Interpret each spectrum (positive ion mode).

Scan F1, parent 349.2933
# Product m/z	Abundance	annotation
57.0706	95	C4H9+
59.0498	36	C3H7O+
71.0861	100	C5H11+
81.0703	35	C6H9+
85.0652	49	C5H9O+
85.1016	54	C6H13+
89.0601	55
95.0859	36	C7H11+
109.1013	33	C8H13+
149.0231	46
Interpretation: C19H41O5+; most likely C19H40O5 as [M+H]+. No structure assigned. This scan alone may not settle the call. Elutes at 5.6 min.
Possible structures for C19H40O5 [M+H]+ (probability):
  2-[2-[2-(2-undecoxyethoxy)ethoxy]ethoxy]ethanol, CCCCCCCCCCCOCCOCCOCCOCCO (0.13)
  2-[2-[2-[2-(6-methyldecoxy)ethoxy]ethoxy]ethoxy]ethanol, CCCCC(C)CCCCCOCCOCCOCCOCCO (0.10)
  2-[2-[2-[2-(4-methyldecoxy)ethoxy]ethoxy]ethoxy]ethanol, CCCCCCC(C)CCCOCCOCCOCCOCCO (0.06)
  2-[2-[2-[2-(8-methyldecoxy)ethoxy]ethoxy]ethoxy]ethanol, CCC(C)CCCCCCCOCCOCCOCCOCCO (0.03)
  2-[2-[2-[2-(2-methyldecoxy)ethoxy]ethoxy]ethoxy]ethanol, CCCCCCCCC(C)COCCOCCOCCOCCO (0.03)
  other (0.65)

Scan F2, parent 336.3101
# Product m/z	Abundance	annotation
57.0706	76	C4H9+
71.0861	55	C5H11+
85.1016	46	C6H13+
89.0601	100
95.0858	20	C7H11+
107.0705	21	C4H11O3+
119.0855	30	C9H11+
123.1168	20
133.0858	22
151.0963	90	C6H15O4+
Interpretation: Likely Triethylene Glycol Monododecyl Ether, CCCCCCCCCCCCOCCOCCOCCO or a close isomer (C18H38O4, [M+NH4]+). Class: Organooxygen compounds. Elutes at 5.6 min.
Possible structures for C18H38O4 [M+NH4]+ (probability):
  Triethylene Glycol Monododecyl Ether, CCCCCCCCCCCCOCCOCCOCCO (0.75)
  2-[2-[2-(10-methylundecoxy)ethoxy]ethoxy]ethanol, CC(C)CCCCCCCCCOCCOCCOCCO (0.03)
  other (0.22)

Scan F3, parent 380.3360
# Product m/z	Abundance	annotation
57.0706	37	C4H9+
71.0861	30	C5H11+
85.1015	23	C6H13+
87.0444	8	C4H7O2+
89.0601	100
133.0857	48
177.1118	9
195.1223	75	C8H19O5+
310.1669	12
363.3094	17
Interpretation: Likely 3,6,9,12-Tetraoxatetracosan-1-ol, CCCCCCCCCCCCOCCOCCOCCOCCO or a close isomer (C20H42O5, [M+NH4]+). Elutes at 5.7 min.
Possible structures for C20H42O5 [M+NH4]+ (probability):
  3,6,9,12-Tetraoxatetracosan-1-ol, CCCCCCCCCCCCOCCOCCOCCOCCO (0.74)
  2-[2-[2-[2-(3-methylundecoxy)ethoxy]ethoxy]ethoxy]ethanol, CCCCCCCCC(C)CCOCCOCCOCCOCCO (0.03)
  other (0.23)

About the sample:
Mass spectrometer: Q Exactive
This injection: run type: blank
Study: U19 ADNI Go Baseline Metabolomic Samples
Keywords: plasma
